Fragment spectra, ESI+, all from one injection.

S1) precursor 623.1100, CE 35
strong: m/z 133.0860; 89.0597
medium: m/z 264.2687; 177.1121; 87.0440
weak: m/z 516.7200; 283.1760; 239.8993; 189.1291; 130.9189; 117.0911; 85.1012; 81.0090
Low-mass fragments fit 117.0911 C6H13O2+, 89.0597 C4H9O2+, 87.0440 C4H7O2+, 85.1012 C6H13+. Often a marker: 89.0597 (polyethylene glycol unit); isomers are possible. No formula scored well. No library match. Retention 14.4 min.

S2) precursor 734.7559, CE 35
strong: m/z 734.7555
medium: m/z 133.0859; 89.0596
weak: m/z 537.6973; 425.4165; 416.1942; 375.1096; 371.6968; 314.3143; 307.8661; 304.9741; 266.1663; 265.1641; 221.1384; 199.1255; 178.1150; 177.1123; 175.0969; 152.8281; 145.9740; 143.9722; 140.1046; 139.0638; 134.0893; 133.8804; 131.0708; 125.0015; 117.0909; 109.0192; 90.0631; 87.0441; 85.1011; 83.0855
Low-mass fragments fit 131.0708 C6H11O3+, 117.0909 C6H13O2+, 89.0596 C4H9O2+, 87.0441 C4H7O2+, 85.1011 C6H13+. Often a marker: 89.0596 (polyethylene glycol unit); isomers are possible. No formula scored well. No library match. The spectrum may be mixed. Retention 14.5 min.

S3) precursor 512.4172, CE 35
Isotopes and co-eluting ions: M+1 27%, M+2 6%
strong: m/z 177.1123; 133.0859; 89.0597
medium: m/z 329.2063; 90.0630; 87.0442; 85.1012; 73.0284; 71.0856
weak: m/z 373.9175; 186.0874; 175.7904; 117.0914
Tentatively Dodecylheptaglycol, CCCCCCCCCCCCOCCOCCOCCOCCOCCOCCOCCO or a related isomer (C26H54O8, [M+NH4]+). Class: Organooxygen compounds. Retention 14.6 min.
Possible structures for C26H54O8 [M+NH4]+ (probability): 0.37 Dodecylheptaglycol, CCCCCCCCCCCCOCCOCCOCCOCCOCCOCCOCCO; 0.63 other

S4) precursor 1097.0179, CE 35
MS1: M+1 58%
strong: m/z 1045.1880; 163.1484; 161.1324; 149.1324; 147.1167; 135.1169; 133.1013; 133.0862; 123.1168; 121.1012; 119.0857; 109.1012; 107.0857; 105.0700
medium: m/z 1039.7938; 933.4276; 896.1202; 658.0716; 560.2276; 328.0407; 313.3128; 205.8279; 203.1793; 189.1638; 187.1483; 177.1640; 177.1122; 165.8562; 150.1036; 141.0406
Low-mass fragments fit 163.1484 C12H19+, 161.1324 C12H17+, 135.1169 C10H15+, 121.1012 C9H13+, 109.1012 C8H13+. No formula scored well. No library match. Retention 14.4 min.

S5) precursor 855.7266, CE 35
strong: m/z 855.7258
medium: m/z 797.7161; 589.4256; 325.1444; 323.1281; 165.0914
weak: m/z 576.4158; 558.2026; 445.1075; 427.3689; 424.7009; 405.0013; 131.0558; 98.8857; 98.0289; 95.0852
Low-mass fragments fit 165.0914 C10H13O2+, 95.0852 C7H11+. No formula scored well. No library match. Retention 14.4 min.

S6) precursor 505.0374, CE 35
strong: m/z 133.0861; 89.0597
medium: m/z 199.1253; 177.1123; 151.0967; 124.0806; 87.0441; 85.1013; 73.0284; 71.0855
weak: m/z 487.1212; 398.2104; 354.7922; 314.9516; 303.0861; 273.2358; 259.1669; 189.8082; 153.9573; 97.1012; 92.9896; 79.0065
Low-mass fragments fit 151.0967 C6H15O4+, 89.0597 C4H9O2+, 87.0441 C4H7O2+, 85.1013 C6H13+, 71.0855 C5H11+. Often a marker: 89.0597 (polyethylene glycol unit); isomers are possible. No formula scored well. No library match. Retention 14.4 min.

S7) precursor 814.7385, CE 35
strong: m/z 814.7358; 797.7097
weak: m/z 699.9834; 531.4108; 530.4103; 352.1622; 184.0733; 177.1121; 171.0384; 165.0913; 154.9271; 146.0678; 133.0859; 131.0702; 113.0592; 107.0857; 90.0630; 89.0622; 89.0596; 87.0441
Precursor loses NH3 to 797.7097. Low-mass fragments fit 89.0596 C4H9O2+. Often a marker: 89.0596 (polyethylene glycol unit); isomers are possible. No formula scored well. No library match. The spectrum may be mixed. Retention 14.5 min.

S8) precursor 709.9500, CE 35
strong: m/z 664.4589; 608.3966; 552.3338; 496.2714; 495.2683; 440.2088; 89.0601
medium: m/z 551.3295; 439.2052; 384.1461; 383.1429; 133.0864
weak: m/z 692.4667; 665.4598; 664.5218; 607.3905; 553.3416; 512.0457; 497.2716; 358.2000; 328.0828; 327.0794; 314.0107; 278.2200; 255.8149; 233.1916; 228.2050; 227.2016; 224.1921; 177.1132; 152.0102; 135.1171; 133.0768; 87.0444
Low-mass fragments fit 135.1171 C10H15+, 89.0601 C4H9O2+, 87.0444 C4H7O2+. Often a marker: 89.0601 (polyethylene glycol unit); isomers are possible. No formula scored well. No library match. Retention 14.6 min.

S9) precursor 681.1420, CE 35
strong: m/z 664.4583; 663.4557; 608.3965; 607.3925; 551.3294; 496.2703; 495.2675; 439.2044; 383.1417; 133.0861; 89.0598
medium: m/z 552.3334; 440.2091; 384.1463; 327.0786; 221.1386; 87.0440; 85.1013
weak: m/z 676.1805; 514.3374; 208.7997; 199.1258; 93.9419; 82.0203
Low-mass fragments fit 89.0598 C4H9O2+, 87.0440 C4H7O2+, 85.1013 C6H13+. Often a marker: 89.0598 (polyethylene glycol unit); isomers are possible. No formula scored well. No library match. The spectrum may be mixed. Retention 14.3 min.

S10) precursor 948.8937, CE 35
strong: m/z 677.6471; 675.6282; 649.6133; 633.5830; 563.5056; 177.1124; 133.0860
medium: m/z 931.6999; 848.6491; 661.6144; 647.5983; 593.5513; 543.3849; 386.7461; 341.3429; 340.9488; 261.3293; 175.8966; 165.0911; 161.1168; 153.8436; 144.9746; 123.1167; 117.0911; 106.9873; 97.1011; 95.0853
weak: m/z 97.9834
Tentative composition C60H118NO6+. The spectrum may be mixed. Retention 14.4 min.

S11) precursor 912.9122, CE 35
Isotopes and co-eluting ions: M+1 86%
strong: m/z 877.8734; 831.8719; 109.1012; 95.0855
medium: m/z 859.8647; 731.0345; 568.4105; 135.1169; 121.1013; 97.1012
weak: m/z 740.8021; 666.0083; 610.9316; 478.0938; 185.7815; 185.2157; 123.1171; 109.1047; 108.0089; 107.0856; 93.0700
Precursor loses H2O + NH3 to 877.8734. Tentative composition C61H118NO3+. Retention 14.4 min.

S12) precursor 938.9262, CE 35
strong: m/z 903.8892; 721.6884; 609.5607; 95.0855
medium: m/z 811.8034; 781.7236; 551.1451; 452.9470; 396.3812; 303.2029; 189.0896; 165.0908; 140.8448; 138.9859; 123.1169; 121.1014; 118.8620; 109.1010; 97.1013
Precursor loses H2O + NH3 to 903.8892. Low-mass fragments fit 123.1169 C9H15+, 121.1014 C9H13+, 109.1010 C8H13+, 97.1013 C7H13+, 95.0855 C7H11+. No formula scored well. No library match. Retention 14.4 min.

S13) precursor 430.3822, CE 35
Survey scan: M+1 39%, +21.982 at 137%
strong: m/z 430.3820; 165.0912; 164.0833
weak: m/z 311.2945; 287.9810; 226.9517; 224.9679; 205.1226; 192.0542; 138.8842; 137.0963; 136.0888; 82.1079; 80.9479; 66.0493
Low-mass fragments fit 137.0963 C9H13O+. Tentative formulas, best first: C25H53NO2P+, score 0.19. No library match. Retention 14.4 min.

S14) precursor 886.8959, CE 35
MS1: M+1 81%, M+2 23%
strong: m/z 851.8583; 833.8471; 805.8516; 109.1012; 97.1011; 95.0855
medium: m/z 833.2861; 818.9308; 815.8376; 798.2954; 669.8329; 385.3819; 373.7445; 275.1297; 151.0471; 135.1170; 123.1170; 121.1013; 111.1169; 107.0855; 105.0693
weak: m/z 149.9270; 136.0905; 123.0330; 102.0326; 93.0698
Precursor loses H2O + NH3 to 851.8583. Low-mass fragments fit 123.1170 C9H15+, 111.1169 C8H15+, 109.1012 C8H13+, 97.1011 C7H13+, 95.0855 C7H11+. No formula scored well. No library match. Retention 14.4 min.

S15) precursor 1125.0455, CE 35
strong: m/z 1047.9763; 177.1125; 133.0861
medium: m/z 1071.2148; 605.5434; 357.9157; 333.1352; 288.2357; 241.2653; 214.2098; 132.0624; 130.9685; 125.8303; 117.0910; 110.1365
Low-mass fragments fit 117.0910 C6H13O2+. No formula scored well. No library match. The spectrum may be mixed. Retention 14.4 min.

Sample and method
Organism or sample type: Homo sapiens
MS platform: Obitrap ID-X Tribrid
Sample metadata: material: tibial bone; time: 219 days post-mortem; clinical group: deceased body donor; method: reversed-phase C18, positive ESI, lipidomics; decomposition stage: Skeletonised
Data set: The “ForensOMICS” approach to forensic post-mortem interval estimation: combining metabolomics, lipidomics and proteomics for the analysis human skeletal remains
